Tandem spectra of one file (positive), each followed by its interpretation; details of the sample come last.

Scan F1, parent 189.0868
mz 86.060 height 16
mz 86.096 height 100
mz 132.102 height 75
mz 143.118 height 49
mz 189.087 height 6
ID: Likely formula C7H12N2O4 ([M+H]+, ion C7H13N2O4+). Much of the strong signal is not assigned to this ion. Observed at 0.6 min.

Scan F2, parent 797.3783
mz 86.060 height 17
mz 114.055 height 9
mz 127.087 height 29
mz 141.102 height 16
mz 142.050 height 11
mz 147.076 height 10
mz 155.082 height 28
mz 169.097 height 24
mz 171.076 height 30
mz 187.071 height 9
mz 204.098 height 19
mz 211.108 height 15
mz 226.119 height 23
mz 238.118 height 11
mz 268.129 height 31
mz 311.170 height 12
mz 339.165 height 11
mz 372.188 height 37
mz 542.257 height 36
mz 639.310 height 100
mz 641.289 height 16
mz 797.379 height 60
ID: Likely formula C33H52N10O13 ([M+H]+, ion C33H53N10O13+). Estimated probability 0.76. Observed at 0.7 min.
Peaks: 86.060: C4H8NO+; 114.055: C5H8NO2+; 127.087: C6H11N2O+; 141.102: C7H13N2O+; 142.050: C6H8NO3+; 147.076: C5H11N2O3+; 155.082: C7H11N2O2+; 169.097: C8H13N2O2+; 171.076: C7H11N2O3+; 187.071: C7H11N2O4+; 204.098: C7H14N3O4+; 211.108: C10H15N2O3+; 226.119: C10H16N3O3+; 238.118: C11H16N3O3+; 268.129: C12H18N3O4+; 311.170: C13H27O8+; 639.310: C27H43N8O10+; 641.289: C26H41N8O11+; 797.379: C33H53N10O13+ (precursor)

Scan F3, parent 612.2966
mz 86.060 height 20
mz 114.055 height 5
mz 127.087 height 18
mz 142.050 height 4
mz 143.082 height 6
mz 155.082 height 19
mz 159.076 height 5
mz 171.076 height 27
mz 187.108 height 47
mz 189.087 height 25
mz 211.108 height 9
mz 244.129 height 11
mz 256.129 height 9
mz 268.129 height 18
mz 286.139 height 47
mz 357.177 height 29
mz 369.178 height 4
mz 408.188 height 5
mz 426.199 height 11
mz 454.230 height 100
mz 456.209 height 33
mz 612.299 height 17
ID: Likely formula C26H41N7O10 ([M+H]+, ion C26H42N7O10+). This scan alone may not settle the call. Estimated probability 0.71. Observed at 0.7 min.
Peaks: 86.060: C4H8NO+; 114.055: C5H8NO2+; 127.087: C6H11N2O+; 142.050: C6H8NO3+; 143.082: C6H11N2O2+; 155.082: C7H11N2O2+; 159.076: C6H11N2O3+; 171.076: C7H11N2O3+; 187.108: C8H15N2O3+; 189.087: C7H13N2O4+; 211.108: C10H15N2O3+; 244.129: C10H18N3O4+; 256.129: C11H18N3O4+; 268.129: C12H18N3O4+; 286.139: C12H20N3O5+; 369.178: C16H25N4O6+; 426.199: C18H28N5O7+; 454.230: C20H32N5O7+; 456.209: C19H30N5O8+; 612.299: C26H42N7O10+ (precursor)

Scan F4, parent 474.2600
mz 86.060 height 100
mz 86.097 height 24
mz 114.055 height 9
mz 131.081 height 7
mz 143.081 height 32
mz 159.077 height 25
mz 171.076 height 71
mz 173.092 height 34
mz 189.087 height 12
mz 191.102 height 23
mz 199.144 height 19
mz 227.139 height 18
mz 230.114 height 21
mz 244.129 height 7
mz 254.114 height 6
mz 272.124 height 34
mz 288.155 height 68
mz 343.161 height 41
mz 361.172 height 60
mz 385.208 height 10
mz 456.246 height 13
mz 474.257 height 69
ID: Candidate ion formulas, none certain: C25H36N3O6+ 0.72. If right, neutral C25H35N3O6, [M+H]+. If C25H36N3O6+: fragments: 288.155 C12H22N3O5+, 272.124 C11H18N3O5+, 254.114 C11H16N3O4+, 244.129 C10H18N3O4+, 230.114 C9H16N3O4+, 227.139 C11H19N2O3+, 199.144 C10H19N2O2+, 191.102 C7H15N2O4+, 189.087 C7H13N2O4+, 173.092 C7H13N2O3+, 171.076 C7H11N2O3+, 159.077 C6H11N2O3+, 143.081 C6H11N2O2+, 131.081 C5H11N2O2+, 114.055 C5H8NO2+, 86.097 C5H12N+, 86.060 C4H8NO+. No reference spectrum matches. Observed at 0.7 min.

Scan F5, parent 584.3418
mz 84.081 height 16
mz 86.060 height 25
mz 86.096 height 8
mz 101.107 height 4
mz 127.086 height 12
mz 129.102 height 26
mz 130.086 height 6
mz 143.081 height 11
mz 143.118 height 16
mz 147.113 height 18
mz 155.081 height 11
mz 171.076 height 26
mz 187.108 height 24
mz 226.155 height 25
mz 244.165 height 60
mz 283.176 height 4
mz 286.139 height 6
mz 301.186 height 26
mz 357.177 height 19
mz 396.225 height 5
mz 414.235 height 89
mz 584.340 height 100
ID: Low-mass fragments fit 171.076 C7H11N2O3+, 155.081 C7H11N2O2+, 147.113 C6H15N2O2+, 143.118 C7H15N2O+, 143.081 C6H11N2O2+, 130.086 C6H12NO2+, 129.102 C6H13N2O+, 127.086 C6H11N2O+, 86.096 C5H12N+, 86.060 C4H8NO+, 84.081 C5H10N+. Candidate ion formulas, none certain: C29H47N5NaO6+ 0.10. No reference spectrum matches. Observed at 0.7 min.

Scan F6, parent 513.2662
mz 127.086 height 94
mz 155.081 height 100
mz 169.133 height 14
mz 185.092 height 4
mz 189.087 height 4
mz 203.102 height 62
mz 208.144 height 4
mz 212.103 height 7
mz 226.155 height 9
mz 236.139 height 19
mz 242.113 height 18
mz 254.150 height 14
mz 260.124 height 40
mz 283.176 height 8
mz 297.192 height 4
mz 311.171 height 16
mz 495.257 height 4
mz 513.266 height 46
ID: [M+H]+ of C22H36N6O8; probably CC(C)C(NC(=O)C1CCCN1C(=O)CN)C(=O)NCC(=O)N1CCCC1C(=O)NC(CO)C(=O)O or a near isomer. Class: Polypeptides. Estimated probability 0.72. Observed at 0.8 min.
Candidates for C22H36N6O8 [M+H]+, with the chance of each: CC(C)C(NC(=O)C1CCCN1C(=O)CN)C(=O)NCC(=O)N1CCCC1C(=O)NC(CO)C(=O)O (0.72); not listed (0.28)
Peaks: 127.086: C6H11N2O+; 155.081: C7H11N2O2+; 169.133: C9H17N2O+; 203.102: C8H15N2O4+; 208.144: C11H18N3O+; 212.103: C9H14N3O3+; 226.155: C11H20N3O2+; 236.139: C12H18N3O2+; 242.113: C10H16N3O4+; 254.150: C12H20N3O3+; 260.124: C10H18N3O5+; 513.266: C22H37N6O8+ (precursor)

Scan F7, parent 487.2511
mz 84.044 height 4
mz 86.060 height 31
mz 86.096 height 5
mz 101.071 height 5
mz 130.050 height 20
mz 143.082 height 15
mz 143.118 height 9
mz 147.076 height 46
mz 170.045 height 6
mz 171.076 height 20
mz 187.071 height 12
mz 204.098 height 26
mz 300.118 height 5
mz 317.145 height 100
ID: Likely formula C20H34N6O8 ([M+H]+, ion C20H35N6O8+). Class: Carboxylic acids and derivatives. This scan alone may not settle the call. Estimated probability 0.84. Observed at 0.8 min.
Peaks: 86.060: C4H8NO+; 86.096: C5H12N+; 101.071: C4H9N2O+; 130.050: C5H8NO3+; 143.082: C6H11N2O2+; 143.118: C7H15N2O+; 147.076: C5H11N2O3+; 170.045: C7H8NO4+; 171.076: C7H11N2O3+; 187.071: C7H11N2O4+; 204.098: C7H14N3O4+; 300.118: C12H18N3O6+; 317.145: C12H21N4O6+

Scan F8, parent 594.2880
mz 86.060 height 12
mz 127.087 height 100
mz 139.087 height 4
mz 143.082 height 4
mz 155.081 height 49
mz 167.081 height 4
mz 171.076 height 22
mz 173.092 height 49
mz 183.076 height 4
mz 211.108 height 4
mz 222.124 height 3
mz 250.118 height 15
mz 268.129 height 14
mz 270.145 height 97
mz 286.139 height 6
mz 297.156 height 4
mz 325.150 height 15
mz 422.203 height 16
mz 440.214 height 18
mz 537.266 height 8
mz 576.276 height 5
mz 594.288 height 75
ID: Tentatively NCC(=O)N1CCCC1C(=O)N1CC(O)CC1C(=O)NCC(=O)N1CCCC1C(=O)N1CC(O)CC1C(=O)NCC=O or a related isomer (C26H39N7O9, [M+H]+). Estimated probability 0.51. Observed at 0.8 min.
Peaks: 86.060: C4H8NO+; 127.087: C6H11N2O+; 143.082: C6H11N2O2+; 155.081: C7H11N2O2+; 167.081: C8H11N2O2+; 171.076: C7H11N2O3+; 173.092: C7H13N2O3+; 183.076: C8H11N2O3+; 211.108: C10H15N2O3+; 250.118: C12H16N3O3+; 268.129: C12H18N3O4+; 270.145: C12H20N3O4+; 286.139: C12H20N3O5+; 422.203: C19H28N5O6+; 440.214: C19H30N5O7+; 537.266: C24H37N6O8+ (loss of C2H3NO); 594.288: C26H40N7O9+ (precursor)

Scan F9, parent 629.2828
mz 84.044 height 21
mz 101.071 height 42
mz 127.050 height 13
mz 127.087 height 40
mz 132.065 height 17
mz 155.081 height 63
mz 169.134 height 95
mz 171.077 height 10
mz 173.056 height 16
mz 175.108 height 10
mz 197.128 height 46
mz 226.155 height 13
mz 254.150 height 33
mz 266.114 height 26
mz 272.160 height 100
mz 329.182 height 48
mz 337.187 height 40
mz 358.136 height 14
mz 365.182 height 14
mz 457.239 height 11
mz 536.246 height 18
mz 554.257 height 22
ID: Low-mass fragments fit 173.056 C6H9N2O4+, 171.077 C7H11N2O3+, 169.134 C9H17N2O+, 155.081 C7H11N2O2+, 132.065 C5H10NO3+, 127.087 C6H11N2O+, 127.050 C5H7N2O2+, 101.071 C4H9N2O+, 84.044 C4H6NO+. No formula scored well. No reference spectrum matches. Observed at 0.8 min.

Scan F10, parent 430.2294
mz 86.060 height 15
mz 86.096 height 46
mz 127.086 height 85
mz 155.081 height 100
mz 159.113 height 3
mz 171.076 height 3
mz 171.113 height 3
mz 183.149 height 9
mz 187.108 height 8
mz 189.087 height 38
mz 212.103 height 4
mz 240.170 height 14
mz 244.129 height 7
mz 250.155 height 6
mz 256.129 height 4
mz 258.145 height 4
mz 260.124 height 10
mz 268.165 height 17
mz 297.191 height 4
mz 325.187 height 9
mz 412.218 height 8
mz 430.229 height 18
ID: Likely formula C18H31N5O7 ([M+H]+, ion C18H32N5O7+). Class: Polypeptides. Estimated probability 0.76. Observed at 0.8 min.
Candidates for C18H31N5O7 [M+H]+, with the chance of each: CC(C)CC(NC(=O)C1CCCN1C(=O)CN)C(=O)NCC(=O)NC(CO)C(=O)O (0.07); CCC(C)C(NC(=O)C1CCCN1C(=O)CN)C(=O)NCC(=O)NC(CO)C(=O)O (0.04); not listed (0.89)
Peaks: 86.060: C4H8NO+; 86.096: C5H12N+; 127.086: C6H11N2O+; 155.081: C7H11N2O2+; 183.149: C10H19N2O+; 187.108: C8H15N2O3+; 189.087: C7H13N2O4+; 212.103: C9H14N3O3+; 240.170: C12H22N3O2+; 244.129: C10H18N3O4+; 250.155: C13H20N3O2+; 260.124: C10H18N3O5+; 268.165: C13H22N3O3+; 325.187: C15H25N4O4+; 412.218: C18H30N5O6+ (loss of H2O); 430.229: C18H32N5O7+ (precursor)

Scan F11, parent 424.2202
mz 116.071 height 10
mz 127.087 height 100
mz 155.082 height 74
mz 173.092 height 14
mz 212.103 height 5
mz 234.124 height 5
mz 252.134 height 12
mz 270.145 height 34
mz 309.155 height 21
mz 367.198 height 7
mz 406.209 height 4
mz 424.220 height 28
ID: [M+H]+ of C19H29N5O6; probably NCC(=O)N1CCCC1C(=O)N1CCCC1C(=O)NCC(=O)N1CCCC1C(=O)O or a near isomer. Estimated probability 0.74. Observed at 0.8 min.
Candidates for C19H29N5O6 [M+H]+, with the chance of each: NCC(=O)N1CCCC1C(=O)N1CCCC1C(=O)NCC(=O)N1CCCC1C(=O)O (0.74); not listed (0.26)
Peaks: 116.071: C5H10NO2+; 127.087: C6H11N2O+; 155.082: C7H11N2O2+; 173.092: C7H13N2O3+; 212.103: C9H14N3O3+; 234.124: C12H16N3O2+; 252.134: C12H18N3O3+; 270.145: C12H20N3O4+; 309.155: C14H21N4O4+; 367.198: C17H27N4O5+ (loss of C2H3NO); 424.220: C19H30N5O6+ (precursor)

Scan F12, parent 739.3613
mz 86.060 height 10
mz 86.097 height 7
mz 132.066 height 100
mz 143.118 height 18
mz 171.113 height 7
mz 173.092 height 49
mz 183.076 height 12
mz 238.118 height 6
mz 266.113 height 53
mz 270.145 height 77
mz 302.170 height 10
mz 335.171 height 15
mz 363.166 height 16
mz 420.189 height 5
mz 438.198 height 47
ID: Ion formula probably C30H52N8NaO12+. Another ion of the same compound would help confirm this. Estimated probability 0.50. Observed at 0.8 min.
Peaks: 86.060: C4H8NO+; 86.097: C5H12N+; 132.066: C5H10NO3+; 143.118: C7H15N2O+; 171.113: C8H15N2O2+; 173.092: C7H13N2O3+; 183.076: C8H11N2O3+; 420.189: C19H26N5O6+

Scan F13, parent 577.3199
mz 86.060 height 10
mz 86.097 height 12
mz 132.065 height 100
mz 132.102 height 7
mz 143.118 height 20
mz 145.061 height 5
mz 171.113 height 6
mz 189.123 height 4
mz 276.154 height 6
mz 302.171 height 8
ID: Candidate ion formulas, none certain: C24H45N6O10+ 0.60. If right, neutral C24H44N6O10, [M+H]+. If C24H45N6O10+: fragment formulas: 302.171 C13H24N3O5+, 189.123 C8H17N2O3+, 171.113 C8H15N2O2+, 145.061 C5H9N2O3+, 143.118 C7H15N2O+, 132.102 C6H14NO2+, 132.065 C5H10NO3+, 86.097 C5H12N+, 86.060 C4H8NO+. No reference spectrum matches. Observed at 0.8 min.

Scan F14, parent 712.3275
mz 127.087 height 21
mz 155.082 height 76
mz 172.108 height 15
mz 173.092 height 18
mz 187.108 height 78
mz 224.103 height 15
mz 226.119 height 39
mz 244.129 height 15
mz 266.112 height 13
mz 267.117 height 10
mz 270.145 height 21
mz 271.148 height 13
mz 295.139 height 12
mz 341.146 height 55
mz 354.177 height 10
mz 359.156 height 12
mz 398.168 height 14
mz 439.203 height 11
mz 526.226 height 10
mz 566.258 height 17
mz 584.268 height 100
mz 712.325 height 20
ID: Low-mass fragments fit 173.092 C7H13N2O3+, 172.108 C7H14N3O2+, 155.082 C7H11N2O2+, 127.087 C6H11N2O+. No formula scored well. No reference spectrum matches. Observed at 0.9 min.

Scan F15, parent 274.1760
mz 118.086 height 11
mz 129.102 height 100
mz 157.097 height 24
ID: Tentatively Gly-Val-Val, CC(C)C(NC(=O)C(NC(=O)CN)C(C)C)C(=O)O or a related isomer (C12H23N3O4, [M+H]+). Estimated probability 0.63. Observed at 0.9 min.
Candidates for C12H23N3O4 [M+H]+, with the chance of each: Gly-Val-Val, CC(C)C(NC(=O)C(NC(=O)CN)C(C)C)C(=O)O (0.63); not listed (0.37)
Peaks: 118.086: C5H12NO2+; 129.102: C6H13N2O+; 157.097: C7H13N2O2+

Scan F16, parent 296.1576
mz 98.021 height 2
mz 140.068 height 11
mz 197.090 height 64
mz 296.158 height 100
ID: Likely formula C12H23N3O4 ([M+Na]+, ion C12H23N3NaO4+). Estimated probability 0.72. Observed at 0.9 min.
Candidates for C12H23N3O4 [M+Na]+, with the chance of each: Gly-Val-Val, CC(C)C(NC(=O)C(NC(=O)CN)C(C)C)C(=O)O (0.49); not listed (0.51)
Peaks: 140.068: C5H11NNaO2+; 197.090: C7H14N2NaO3+ (loss of C5H9NO); 296.158: C12H23N3NaO4+ (precursor)

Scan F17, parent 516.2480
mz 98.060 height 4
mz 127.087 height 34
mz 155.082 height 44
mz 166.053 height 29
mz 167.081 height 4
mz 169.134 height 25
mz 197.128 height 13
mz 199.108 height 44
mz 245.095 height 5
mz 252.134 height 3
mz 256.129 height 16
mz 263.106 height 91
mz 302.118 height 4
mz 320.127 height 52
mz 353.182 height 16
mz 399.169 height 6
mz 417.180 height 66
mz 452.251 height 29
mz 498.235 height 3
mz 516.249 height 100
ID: Likely formula C22H37N5O7S ([M+H]+, ion C22H38N5O7S+). Estimated probability 0.83. Observed at 0.9 min.
Peaks: 98.060: C5H8NO+; 127.087: C6H11N2O+; 155.082: C7H11N2O2+; 166.053: C5H12NO3S+; 167.081: C8H11N2O2+; 169.134: C9H17N2O+; 197.128: C10H17N2O2+; 199.108: C9H15N2O3+; 256.129: C11H18N3O4+; 302.118: C12H20N3O4S+; 353.182: C16H25N4O5+; 399.169: C17H27N4O5S+; 417.180: C17H29N4O6S+ (loss of C5H9NO); 452.251: C21H34N5O6+ (loss of CH4OS); 516.249: C22H38N5O7S+ (precursor)

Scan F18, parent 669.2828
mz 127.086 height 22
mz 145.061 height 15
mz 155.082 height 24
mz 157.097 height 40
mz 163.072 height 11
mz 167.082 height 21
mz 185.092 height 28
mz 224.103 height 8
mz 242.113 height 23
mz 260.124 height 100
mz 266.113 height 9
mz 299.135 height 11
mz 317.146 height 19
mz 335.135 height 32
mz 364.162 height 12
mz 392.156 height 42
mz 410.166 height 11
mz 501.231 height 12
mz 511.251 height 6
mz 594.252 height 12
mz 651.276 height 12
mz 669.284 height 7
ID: Precursor loses C2H5NO2 to 594.252. Low-mass fragments fit 167.082 C8H11N2O2+, 157.097 C7H13N2O2+, 155.082 C7H11N2O2+, 145.061 C5H9N2O3+, 127.086 C6H11N2O+. No formula scored well. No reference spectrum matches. Observed at 0.9 min.

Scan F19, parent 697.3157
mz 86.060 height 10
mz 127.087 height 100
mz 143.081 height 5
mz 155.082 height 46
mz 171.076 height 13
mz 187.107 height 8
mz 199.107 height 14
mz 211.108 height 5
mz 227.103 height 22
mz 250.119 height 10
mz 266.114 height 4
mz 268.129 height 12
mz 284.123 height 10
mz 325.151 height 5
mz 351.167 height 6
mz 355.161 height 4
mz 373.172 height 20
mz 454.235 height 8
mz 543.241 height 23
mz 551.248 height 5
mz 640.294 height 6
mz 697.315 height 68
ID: Ion formula probably C29H45N8O12+. Estimated probability 0.66. Observed at 0.9 min.
Candidates for C29H44N8O12 [M+H]+, with the chance of each: CC(NC(=O)CNC(=O)C(CCC(=O)O)NC(=O)C1CCCN1C(=O)CNC(=O)C1CC(O)CN1C(=O)C1CCCN1C(=O)CN)C(=O)O (in silico) (0.10); not listed (0.90)
Peaks: 86.060: C4H8NO+; 127.087: C6H11N2O+; 143.081: C6H11N2O2+; 155.082: C7H11N2O2+; 171.076: C7H11N2O3+; 187.107: C8H15N2O3+; 199.107: C9H15N2O3+; 211.108: C10H15N2O3+; 227.103: C10H15N2O4+; 250.119: C12H16N3O3+; 268.129: C12H18N3O4+; 543.241: C22H35N6O10+; 640.294: C27H42N7O11+ (loss of C2H3NO); 697.315: C29H45N8O12+ (precursor)

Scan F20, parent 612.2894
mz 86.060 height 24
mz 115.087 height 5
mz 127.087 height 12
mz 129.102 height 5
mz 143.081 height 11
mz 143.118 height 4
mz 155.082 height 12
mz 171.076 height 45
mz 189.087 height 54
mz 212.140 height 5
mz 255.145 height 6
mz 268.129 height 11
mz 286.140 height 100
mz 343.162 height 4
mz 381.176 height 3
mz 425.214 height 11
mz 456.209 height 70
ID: Low-mass fragments fit 171.076 C7H11N2O3+, 155.082 C7H11N2O2+, 143.081 C6H11N2O2+, 129.102 C6H13N2O+, 127.087 C6H11N2O+, 86.060 C4H8NO+. No formula scored well. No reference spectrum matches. Observed at 1.0 min.

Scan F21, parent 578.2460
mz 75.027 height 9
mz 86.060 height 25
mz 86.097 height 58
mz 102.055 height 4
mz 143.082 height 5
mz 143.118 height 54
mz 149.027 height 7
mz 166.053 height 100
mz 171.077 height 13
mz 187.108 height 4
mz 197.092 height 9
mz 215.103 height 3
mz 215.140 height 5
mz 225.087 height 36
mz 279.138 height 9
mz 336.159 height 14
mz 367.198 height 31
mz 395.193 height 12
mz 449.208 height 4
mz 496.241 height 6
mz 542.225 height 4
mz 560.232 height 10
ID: Low-mass fragments fit 171.077 C7H11N2O3+, 143.118 C7H15N2O+, 86.097 C5H12N+, 86.060 C4H8NO+. No formula scored well. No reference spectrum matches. Observed at 1.0 min.

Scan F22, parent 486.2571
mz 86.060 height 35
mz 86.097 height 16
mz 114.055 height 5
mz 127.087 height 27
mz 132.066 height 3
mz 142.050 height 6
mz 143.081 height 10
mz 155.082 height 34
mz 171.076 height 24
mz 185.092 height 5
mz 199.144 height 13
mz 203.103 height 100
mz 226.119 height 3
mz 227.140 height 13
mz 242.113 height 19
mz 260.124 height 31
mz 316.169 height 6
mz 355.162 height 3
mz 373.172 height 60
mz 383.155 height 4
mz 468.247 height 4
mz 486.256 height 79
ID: Likely formula C21H35N5O8 ([M+H]+, ion C21H36N5O8+). Estimated probability 0.81. Observed at 1.0 min.
Peaks: 86.060: C4H8NO+; 86.097: C5H12N+; 114.055: C5H8NO2+; 127.087: C6H11N2O+; 142.050: C6H8NO3+; 143.081: C6H11N2O2+; 155.082: C7H11N2O2+; 171.076: C7H11N2O3+; 185.092: C8H13N2O3+; 199.144: C10H19N2O2+; 203.103: C8H15N2O4+; 227.140: C11H19N2O3+; 242.113: C10H16N3O4+; 260.124: C10H18N3O5+; 373.172: C15H25N4O7+; 486.256: C21H36N5O8+ (precursor)

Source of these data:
Organism or sample type: Pseudomonas sp. 1606
MS platform: Q Exactive
Study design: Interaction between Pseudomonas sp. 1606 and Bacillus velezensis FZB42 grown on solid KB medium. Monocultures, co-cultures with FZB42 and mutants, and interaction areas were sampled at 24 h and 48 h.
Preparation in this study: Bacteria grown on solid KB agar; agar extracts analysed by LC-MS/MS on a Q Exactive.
Run details: time: 48 h
Title: Pseud Bac interaction
Tags: Bacterial interactions
